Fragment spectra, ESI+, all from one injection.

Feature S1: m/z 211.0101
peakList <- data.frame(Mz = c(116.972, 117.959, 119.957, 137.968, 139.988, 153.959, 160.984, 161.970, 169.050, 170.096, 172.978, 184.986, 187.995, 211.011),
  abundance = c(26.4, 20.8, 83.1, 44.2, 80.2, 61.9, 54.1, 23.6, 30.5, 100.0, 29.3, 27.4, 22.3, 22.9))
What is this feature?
Likely inorganic or metal-containing ion. Retention time: 12.1 min.

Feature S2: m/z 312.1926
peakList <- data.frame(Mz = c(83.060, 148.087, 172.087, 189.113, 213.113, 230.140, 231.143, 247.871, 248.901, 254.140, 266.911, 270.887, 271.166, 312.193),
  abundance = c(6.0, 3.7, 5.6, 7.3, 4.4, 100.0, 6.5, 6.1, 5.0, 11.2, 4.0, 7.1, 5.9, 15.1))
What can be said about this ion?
Low-mass fragments fit 83.060 C4H7N2+. Tentative formulas, best first: C16H22N7+ (score 0.16, explains 58%). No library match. Retention time: 12.2 min.

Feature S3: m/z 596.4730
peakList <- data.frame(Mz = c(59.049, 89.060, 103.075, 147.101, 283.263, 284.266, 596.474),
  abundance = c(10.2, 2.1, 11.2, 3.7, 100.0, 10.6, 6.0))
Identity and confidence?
[M+NH4]+ of C31H62O9; a weak lead is CCCCCCCCCCCCCCCC(=O)OCCOCCOCCOCCOCCOCCOCCOC or something close to it. Retention time: 8.8 min.
Chance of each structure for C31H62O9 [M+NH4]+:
- 0.57 CCCCCCCCCCCCCCCC(=O)OCCOCCOCCOCCOCCOCCOCCOC
- 0.43 not listed
Peak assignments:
- m/z 596.474 precursor
- m/z 283.263 C18H35O2+
- m/z 103.075 C5H11O2+
- m/z 59.049 C3H7O+

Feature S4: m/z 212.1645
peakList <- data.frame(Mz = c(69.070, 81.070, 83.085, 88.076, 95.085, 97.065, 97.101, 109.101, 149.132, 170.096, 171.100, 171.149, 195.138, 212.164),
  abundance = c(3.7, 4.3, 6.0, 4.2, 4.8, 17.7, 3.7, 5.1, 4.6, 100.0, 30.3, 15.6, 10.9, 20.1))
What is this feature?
Ion formula probably C12H22NO2+. Some main peaks are unassigned, so the spectrum may be mixed. Retention time: 12.0 min.

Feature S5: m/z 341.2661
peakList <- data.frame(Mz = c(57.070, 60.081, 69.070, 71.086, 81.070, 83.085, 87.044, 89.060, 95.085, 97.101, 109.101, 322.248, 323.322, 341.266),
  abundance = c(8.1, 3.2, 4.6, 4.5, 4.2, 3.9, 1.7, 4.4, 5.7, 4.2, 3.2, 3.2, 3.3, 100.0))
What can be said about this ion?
Likely formula C18H38O4 ([M+Na]+, ion C18H38NaO4+). This scan alone may not settle the call. Retention time: 9.1 min.
Peak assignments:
- m/z 341.266 precursor
- m/z 109.101 C8H13+
- m/z 97.101 C7H13+
- m/z 95.085 C7H11+
- m/z 87.044 C4H7O2+
- m/z 83.085 C6H11+
- m/z 81.070 C6H9+
- m/z 71.086 C5H11+
- m/z 69.070 C5H9+
- m/z 57.070 C4H9+

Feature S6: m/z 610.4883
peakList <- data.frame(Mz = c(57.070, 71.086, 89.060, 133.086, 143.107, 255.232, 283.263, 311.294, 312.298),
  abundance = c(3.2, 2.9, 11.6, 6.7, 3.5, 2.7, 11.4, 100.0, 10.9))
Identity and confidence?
[M+NH4]+ of C32H64O9; a weak lead is CCCCCCCCCCCCCCCCCC(=O)OCCOCCOCCOCCOCCOCCOCCO or something close to it. Retention time: 9.0 min.
Chance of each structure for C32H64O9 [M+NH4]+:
- 0.69 CCCCCCCCCCCCCCCCCC(=O)OCCOCCOCCOCCOCCOCCOCCO
- 0.31 not listed
Peak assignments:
- m/z 311.294 C20H39O2+
- m/z 283.263 C18H35O2+

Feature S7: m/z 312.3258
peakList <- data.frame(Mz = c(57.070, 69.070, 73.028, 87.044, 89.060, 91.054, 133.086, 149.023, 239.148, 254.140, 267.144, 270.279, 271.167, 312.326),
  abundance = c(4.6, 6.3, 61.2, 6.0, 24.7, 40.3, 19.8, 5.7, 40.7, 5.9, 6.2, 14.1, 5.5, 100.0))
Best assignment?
Ion formula probably C20H42NO+. This scan alone may not settle the call. Retention time: 9.8 min.

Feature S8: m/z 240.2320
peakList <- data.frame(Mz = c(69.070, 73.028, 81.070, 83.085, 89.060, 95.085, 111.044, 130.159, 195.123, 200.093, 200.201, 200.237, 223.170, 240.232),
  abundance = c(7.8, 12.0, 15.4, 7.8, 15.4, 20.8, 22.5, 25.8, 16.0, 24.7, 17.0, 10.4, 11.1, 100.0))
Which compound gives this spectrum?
Ion formula probably C15H30NO+. Retention time: 10.0 min.
Peak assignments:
- m/z 240.232 precursor
- m/z 200.201 C12H26NO+ (loss of C3H4)
- m/z 130.159 C8H20N+ (loss of C7H10O)
- m/z 95.085 C7H11+ (loss of C8H19NO)
- m/z 83.085 C6H11+ (loss of C9H19NO)
- m/z 81.070 C6H9+ (loss of C9H21NO)
- m/z 69.070 C5H9+ (loss of C10H21NO)

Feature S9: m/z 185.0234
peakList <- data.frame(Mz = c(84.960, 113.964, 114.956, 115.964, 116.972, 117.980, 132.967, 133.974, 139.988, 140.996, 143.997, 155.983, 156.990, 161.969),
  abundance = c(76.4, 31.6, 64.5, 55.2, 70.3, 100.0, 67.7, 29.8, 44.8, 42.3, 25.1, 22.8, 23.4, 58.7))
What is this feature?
Likely inorganic or metal-containing ion. Retention time: 12.2 min.

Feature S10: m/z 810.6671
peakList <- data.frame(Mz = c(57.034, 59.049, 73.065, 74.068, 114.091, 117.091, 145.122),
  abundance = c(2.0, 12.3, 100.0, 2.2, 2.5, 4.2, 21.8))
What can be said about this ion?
Low-mass fragments fit 145.122 C8H17O2+, 73.065 C4H9O+, 59.049 C3H7O+. No confident formula. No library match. Retention time: 9.7 min.

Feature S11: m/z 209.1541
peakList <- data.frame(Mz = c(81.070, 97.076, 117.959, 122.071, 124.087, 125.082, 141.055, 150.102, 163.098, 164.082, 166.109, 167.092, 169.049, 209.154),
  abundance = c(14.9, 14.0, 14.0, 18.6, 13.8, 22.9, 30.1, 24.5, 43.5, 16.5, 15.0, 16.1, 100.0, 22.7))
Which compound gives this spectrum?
Ion formula probably C13H21O2+. This spectrum alone may not be enough to confirm it. Some main peaks are unassigned, so the spectrum may be mixed. Retention time: 10.9 min.

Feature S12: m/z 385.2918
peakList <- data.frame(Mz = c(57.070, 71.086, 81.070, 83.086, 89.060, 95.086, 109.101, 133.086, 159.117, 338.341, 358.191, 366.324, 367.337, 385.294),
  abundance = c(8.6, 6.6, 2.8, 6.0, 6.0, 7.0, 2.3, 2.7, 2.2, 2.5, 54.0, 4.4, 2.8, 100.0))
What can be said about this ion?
Low-mass fragments fit 95.086 C7H11+, 89.060 C4H9O2+, 83.086 C6H11+, 81.070 C6H9+, 71.086 C5H11+, 57.070 C4H9+. No confident formula. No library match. Retention time: 9.1 min.

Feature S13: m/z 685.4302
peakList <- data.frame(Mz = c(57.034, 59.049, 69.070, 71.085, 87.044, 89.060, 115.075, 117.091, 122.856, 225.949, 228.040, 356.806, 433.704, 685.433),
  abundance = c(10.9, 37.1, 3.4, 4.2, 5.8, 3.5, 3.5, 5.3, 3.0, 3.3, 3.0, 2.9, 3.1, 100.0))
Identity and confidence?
Tentative formulas, best first: C40H61O9+ (score 0.77, explains 71%). The first would be C40H60O9 as [M+H]+. If C40H61O9+: main product ions: 117.091 C6H13O2+, 115.075 C6H11O2+, 87.044 C4H7O2+, 71.085 C5H11+, 69.070 C5H9+, 59.049 C3H7O+, 57.034 C3H5O+. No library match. Retention time: 11.4 min.

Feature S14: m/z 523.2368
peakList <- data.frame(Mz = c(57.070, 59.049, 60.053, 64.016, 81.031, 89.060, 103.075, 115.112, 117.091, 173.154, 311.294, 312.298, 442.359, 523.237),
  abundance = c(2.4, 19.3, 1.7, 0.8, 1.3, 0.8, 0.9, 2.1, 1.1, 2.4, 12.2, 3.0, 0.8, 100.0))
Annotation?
Tentative formulas, best first: C27H41O6P2+ (score 0.56, explains 78%); C23H39O13+ (score 0.26, explains 78%). The first would be C27H40O6P2 as [M+H]+. If C27H41O6P2+: main product ions: 173.154 C10H21O2+, 117.091 C6H13O2+, 115.112 C7H15O+, 103.075 C5H11O2+, 59.049 C3H7O+, 57.070 C4H9+. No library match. Retention time: 9.0 min.

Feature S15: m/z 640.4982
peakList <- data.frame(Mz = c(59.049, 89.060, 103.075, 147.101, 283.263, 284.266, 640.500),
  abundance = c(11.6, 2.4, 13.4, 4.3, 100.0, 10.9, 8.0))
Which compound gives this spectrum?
[M+NH4]+ of C33H66O10; a weak lead is CCCCCCCCCCCCCCCC(=O)OCCOCCOCCOCCOCCOCCOCCOCCOC or something close to it. Retention time: 8.8 min.
Chance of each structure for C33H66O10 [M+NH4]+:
- 0.64 CCCCCCCCCCCCCCCC(=O)OCCOCCOCCOCCOCCOCCOCCOCCOC
- 0.36 not listed
Peak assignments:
- m/z 640.500 precursor
- m/z 283.263 C18H35O2+
- m/z 147.101 C7H15O3+
- m/z 103.075 C5H11O2+
- m/z 59.049 C3H7O+

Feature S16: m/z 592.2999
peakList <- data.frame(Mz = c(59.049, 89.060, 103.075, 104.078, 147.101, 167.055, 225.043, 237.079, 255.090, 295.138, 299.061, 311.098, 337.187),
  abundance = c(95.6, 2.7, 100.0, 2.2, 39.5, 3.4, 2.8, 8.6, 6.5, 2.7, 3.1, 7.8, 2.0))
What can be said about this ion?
Low-mass fragments fit 147.101 C7H15O3+, 103.075 C5H11O2+, 59.049 C3H7O+. No confident formula. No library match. Retention time: 9.6 min.

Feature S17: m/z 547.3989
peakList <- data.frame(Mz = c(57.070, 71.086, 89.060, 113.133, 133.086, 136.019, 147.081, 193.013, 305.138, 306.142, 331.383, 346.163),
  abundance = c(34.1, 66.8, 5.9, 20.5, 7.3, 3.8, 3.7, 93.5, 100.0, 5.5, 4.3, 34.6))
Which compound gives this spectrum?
Likely formula C33H54O6 ([M+H]+, ion C33H55O6+). Retention time: 10.7 min.
Chance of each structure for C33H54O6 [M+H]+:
- 0.30 Tris(2-ethylhexyl)trimellitate, CCCCC(CC)COC(=O)c1ccc(C(=O)OCC(CC)CCCC)c(C(=O)OCC(CC)CCCC)c1
- 0.12 tris(6-methylheptyl) benzene-1,2,4-tricarboxylate, CC(C)CCCCCOC(=O)c1ccc(C(=O)OCCCCCC(C)C)c(C(=O)OCCCCCC(C)C)c1
- 0.11 trioctyl benzene-1,2,4-tricarboxylate, CCCCCCCCOC(=O)c1ccc(C(=O)OCCCCCCCC)c(C(=O)OCCCCCCCC)c1
- 0.04 tris(2-ethylhexyl) benzene-1,2,3-tricarboxylate, CCCCC(CC)COC(=O)c1cccc(C(=O)OCC(CC)CCCC)c1C(=O)OCC(CC)CCCC
- 0.04 tris(6-methylheptyl) benzene-1,2,3-tricarboxylate, CC(C)CCCCCOC(=O)c1cccc(C(=O)OCCCCCC(C)C)c1C(=O)OCCCCCC(C)C
- 0.39 not listed
Peak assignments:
- m/z 305.138 C17H21O5+
- m/z 193.013 C9H5O5+
- m/z 113.133 C8H17+
- m/z 71.086 C5H11+
- m/z 57.070 C4H9+

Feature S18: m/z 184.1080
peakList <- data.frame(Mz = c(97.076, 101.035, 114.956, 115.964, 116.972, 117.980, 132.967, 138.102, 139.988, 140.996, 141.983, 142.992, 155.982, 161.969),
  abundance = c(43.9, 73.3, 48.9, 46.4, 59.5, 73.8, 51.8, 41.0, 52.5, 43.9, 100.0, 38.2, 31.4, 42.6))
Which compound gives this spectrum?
Ion formula probably C8H14N3O2+. Another ion of the same compound would help confirm this. Some main peaks are unassigned, so the spectrum may be mixed. Retention time: 11.9 min.

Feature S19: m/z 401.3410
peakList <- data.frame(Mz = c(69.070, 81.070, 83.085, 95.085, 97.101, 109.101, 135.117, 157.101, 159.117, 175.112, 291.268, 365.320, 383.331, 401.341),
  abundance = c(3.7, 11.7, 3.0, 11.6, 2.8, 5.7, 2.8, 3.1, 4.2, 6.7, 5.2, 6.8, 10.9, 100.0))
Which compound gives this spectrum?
Likely 7-Oxocholesterol, CC(C)CCCC(C)C1CCC2C3C(=O)C=C4CC(O)CCC4(C)C3CCC12C or a close isomer (C27H44O2, [M+H]+). Class: Steroids and steroid derivatives. Retention time: 8.9 min.
Chance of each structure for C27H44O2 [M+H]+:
- 0.17 7-Oxocholesterol, CC(C)CCCC(C)C1CCC2C3C(=O)C=C4CC(O)CCC4(C)C3CCC12C
- 0.06 CC(C)CCCC(C)C1CCC2C3C(=O)C4OC45CCCCC5(C)C3CCC12C
- 0.04 CC(C)CCCC(C)C1CCC2C3C(C=O)=C4CC(O)CCC4(C)C3CCC12C
- 0.04 CC(C)CCCC(C)C1CCC2C3C(=O)C=C4CCCC(O)C4(C)C3CCC12C
- 0.03 CC(C)CCCC(C)C1CCC2C3=C(CCC21C)C1(C)CCC(O)CC1C(=O)C3 (in silico)
- 0.66 not listed
Peak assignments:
- m/z 401.341 precursor
- m/z 383.331 C27H43O+ (loss of H2O)
- m/z 365.320 C27H41+ (loss of 2 H2O)
- m/z 291.268 C20H35O+ (loss of C7H10O)
- m/z 175.112 C12H15O+
- m/z 159.117 C12H15+
- m/z 157.101 C12H13+
- m/z 135.117 C10H15+
- m/z 109.101 C8H13+
- m/z 97.101 C7H13+
- m/z 95.085 C7H11+
- m/z 83.085 C6H11+
- m/z 81.070 C6H9+
- m/z 69.070 C5H9+

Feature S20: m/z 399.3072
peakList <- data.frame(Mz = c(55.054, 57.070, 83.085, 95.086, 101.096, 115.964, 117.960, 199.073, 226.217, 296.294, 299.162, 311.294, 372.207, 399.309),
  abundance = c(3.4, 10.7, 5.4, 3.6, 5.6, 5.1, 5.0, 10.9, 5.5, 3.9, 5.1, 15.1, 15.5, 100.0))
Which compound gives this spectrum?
Low-mass fragments fit 101.096 C6H13O+, 95.086 C7H11+, 83.085 C6H11+, 57.070 C4H9+, 55.054 C4H7+. No confident formula. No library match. Retention time: 9.0 min.

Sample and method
Source given for the study: built environment
Mass spectrometer: Q Exactive
Preparation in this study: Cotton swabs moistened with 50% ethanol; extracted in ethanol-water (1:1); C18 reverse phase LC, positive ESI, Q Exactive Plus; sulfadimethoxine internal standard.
This injection: method: C18 positive ESI Q Exactive Plus; setting: office building; material: cloth surface swab; surface location: couch_Rarmrest; extract: 50% ethanol
Dataset: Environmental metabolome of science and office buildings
Keywords: built environment
